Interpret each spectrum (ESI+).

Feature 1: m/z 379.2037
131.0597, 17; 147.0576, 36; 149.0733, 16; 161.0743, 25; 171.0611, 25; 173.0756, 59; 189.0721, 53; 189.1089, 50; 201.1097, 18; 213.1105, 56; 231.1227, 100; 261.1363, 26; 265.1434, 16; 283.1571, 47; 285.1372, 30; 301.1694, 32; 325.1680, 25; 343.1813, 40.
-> Losses from the precursor: 2 H2O to 343.1813. No formula scored well. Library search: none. RT 187 s.

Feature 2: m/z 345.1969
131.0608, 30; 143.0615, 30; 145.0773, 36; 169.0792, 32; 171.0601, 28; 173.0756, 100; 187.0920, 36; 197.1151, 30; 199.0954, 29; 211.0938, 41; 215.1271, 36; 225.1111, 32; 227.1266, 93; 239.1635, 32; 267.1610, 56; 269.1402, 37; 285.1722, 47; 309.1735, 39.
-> By mass alone: 131.0608 C8H7N2+. No formula scored well. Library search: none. RT 190 s.

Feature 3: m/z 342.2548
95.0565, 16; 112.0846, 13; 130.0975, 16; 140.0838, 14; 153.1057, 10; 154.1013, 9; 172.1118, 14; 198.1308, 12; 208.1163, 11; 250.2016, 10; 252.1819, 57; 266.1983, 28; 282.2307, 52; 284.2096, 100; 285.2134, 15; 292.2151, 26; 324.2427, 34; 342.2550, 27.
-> Losses from the precursor: H2O to 324.2427. By mass alone: 172.1118 C12H14N+, 130.0975 C5H12N3O+. No formula scored well. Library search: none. RT 218 s.

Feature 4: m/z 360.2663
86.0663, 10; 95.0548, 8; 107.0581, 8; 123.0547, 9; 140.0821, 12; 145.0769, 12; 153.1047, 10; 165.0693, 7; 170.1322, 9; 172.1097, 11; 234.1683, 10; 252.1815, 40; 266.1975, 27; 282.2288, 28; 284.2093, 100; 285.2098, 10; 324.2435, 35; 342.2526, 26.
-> Losses from the precursor: 2 H2O to 324.2435. By mass alone: 140.0821 C6H10N3O+. No formula scored well. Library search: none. RT 192 s.

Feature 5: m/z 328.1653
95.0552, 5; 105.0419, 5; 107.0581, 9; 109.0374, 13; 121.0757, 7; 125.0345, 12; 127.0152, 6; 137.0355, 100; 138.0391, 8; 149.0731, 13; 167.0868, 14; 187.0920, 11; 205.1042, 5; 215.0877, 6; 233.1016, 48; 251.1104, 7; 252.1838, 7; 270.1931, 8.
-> By mass alone: 125.0345 C5H5N2O2+, 121.0757 C7H9N2+. No formula scored well. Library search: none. RT 187 s.

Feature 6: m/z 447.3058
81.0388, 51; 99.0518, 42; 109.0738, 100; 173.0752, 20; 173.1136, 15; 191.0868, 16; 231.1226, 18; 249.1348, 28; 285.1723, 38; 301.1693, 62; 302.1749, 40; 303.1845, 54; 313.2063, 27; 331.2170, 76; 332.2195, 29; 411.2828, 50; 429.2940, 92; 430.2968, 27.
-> Losses from the precursor: H2O to 429.2940, 2 H2O to 411.2828. No formula scored well. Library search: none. RT 193 s.

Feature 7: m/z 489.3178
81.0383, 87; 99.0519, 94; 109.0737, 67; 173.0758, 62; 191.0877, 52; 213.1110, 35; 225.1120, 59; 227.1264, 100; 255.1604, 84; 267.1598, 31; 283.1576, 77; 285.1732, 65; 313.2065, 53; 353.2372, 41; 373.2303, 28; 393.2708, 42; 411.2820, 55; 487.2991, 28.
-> No formula scored well. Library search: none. RT 209 s.

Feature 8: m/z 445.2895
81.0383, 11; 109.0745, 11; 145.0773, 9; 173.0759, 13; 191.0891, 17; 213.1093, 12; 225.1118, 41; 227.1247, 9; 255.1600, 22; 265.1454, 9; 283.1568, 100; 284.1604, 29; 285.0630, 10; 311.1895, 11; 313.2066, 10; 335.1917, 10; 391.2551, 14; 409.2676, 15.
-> Losses from the precursor: 2 H2O to 409.2676. No formula scored well. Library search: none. RT 207 s.

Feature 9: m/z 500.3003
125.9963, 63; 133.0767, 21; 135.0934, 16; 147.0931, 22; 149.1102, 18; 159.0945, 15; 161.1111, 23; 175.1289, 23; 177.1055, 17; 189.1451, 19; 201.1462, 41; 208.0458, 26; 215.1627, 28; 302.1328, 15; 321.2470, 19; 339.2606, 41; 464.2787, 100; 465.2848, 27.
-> Losses from the precursor: 2 H2O to 464.2787. No formula scored well. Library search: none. RT 234 s.

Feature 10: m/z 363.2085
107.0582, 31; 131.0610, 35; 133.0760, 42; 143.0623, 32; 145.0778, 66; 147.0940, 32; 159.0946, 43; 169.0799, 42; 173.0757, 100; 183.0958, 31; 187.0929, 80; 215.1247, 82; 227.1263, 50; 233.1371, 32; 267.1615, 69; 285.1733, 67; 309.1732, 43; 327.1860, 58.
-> Losses from the precursor: 2 H2O to 327.1860. By mass alone: 133.0760 C8H9N2+. No formula scored well. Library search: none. RT 189 s.

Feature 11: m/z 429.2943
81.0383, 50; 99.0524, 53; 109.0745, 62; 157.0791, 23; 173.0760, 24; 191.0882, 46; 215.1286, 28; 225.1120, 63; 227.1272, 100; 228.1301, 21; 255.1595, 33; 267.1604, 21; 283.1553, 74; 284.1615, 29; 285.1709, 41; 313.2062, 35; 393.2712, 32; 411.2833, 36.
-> Losses from the precursor: H2O to 411.2833, 2 H2O to 393.2712. No formula scored well. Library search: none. RT 223 s.

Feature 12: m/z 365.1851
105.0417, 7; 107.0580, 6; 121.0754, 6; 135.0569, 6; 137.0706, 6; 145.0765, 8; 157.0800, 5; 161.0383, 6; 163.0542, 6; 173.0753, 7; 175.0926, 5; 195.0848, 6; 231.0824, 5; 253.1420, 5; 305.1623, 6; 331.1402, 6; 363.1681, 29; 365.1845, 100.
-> Losses from the precursor: C2H4O2 to 305.1623. By mass alone: 145.0765 C9H9N2+, 137.0706 C7H9N2O+. No formula scored well. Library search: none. RT 205 s.

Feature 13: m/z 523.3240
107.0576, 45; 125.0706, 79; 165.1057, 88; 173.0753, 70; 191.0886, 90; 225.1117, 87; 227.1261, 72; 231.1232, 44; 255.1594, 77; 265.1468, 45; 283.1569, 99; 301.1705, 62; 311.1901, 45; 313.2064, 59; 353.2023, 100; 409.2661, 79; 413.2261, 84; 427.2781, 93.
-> By mass alone: 125.0706 C6H9N2O+. No formula scored well. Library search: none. RT 197 s.

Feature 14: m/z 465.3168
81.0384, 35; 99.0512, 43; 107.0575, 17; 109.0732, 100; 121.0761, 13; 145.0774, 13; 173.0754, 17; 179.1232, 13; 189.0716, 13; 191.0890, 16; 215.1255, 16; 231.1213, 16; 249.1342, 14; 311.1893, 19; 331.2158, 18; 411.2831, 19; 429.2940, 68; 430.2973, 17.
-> Losses from the precursor: 2 H2O to 429.2940, 3 H2O to 411.2831. By mass alone: 121.0761 C7H9N2+. No formula scored well. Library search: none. RT 194 s.

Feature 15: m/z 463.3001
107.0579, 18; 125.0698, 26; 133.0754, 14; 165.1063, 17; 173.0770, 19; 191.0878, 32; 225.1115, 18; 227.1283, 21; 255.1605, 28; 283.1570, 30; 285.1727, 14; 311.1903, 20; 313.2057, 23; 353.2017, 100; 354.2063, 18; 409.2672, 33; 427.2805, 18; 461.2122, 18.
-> Losses from the precursor: 3 H2O to 409.2672. No formula scored well. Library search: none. RT 207 s.

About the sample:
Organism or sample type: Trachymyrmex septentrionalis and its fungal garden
MS platform: impact HD
Chamber: bottom
Extract: dichloromethane:methanol 2:1
Latitude and longitude as deposited: 34.70 N, 78.62 W
Material: fungus garden
Title: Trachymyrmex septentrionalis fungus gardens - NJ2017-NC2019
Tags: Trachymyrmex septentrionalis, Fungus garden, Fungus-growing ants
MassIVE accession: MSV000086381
